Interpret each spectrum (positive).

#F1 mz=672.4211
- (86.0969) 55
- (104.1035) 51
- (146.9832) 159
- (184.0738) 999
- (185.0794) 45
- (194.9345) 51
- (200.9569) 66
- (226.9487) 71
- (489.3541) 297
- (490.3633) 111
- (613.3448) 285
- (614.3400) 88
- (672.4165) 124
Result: Tentative composition C33H64NNaO9P+. (p = 0.63). RT = 7.4 min.
Fragment ions: 86.0969 C5H12N+ | 200.9569 C4H3NaO6P+ | 489.3541 C28H50NaO5+ loss of C5H14NO4P | 490.3633 C24H54NNaO5P+ loss of C9H10O4 | 672.4165 C33H64NNaO9P+ (precursor)

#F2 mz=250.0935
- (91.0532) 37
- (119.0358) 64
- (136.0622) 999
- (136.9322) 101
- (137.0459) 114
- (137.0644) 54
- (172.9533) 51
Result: Tentative composition C10H12N5O3+. This ion alone may not settle the call. (p = 0.52). RT = 0.5 min.
Fragment ions: 119.0358 C5H3N4+ loss of C5H9NO3 | 136.0622 C5H6N5+ loss of C5H6O3 | 137.0459 C5H5N4O+ loss of C5H7NO2

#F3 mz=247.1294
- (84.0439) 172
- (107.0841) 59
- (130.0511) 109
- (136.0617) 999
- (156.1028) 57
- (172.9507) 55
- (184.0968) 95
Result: Tentative composition C10H19N2O5+. A better scan would help confirm this. RT = 0.5 min

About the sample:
Sample origin: Mus musculus
Instrument: maXis
Study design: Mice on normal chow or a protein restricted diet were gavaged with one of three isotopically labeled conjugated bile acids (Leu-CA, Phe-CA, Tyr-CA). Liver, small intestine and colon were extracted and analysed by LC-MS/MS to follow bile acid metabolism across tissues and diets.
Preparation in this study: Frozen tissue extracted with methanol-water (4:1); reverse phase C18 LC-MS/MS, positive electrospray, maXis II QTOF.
Sample: treatment: gavage of labeled Leu-CA; extract: methanol-water (4:1); sex: male; material: liver; medium: protein restricted; method: C18 reverse phase, ESI positive, maXis II; latitude and longitude as deposited: 32.88 N, 117.23 W
Project: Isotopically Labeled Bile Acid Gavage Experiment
Tags: bile acids, stable isotope labeling
Accession: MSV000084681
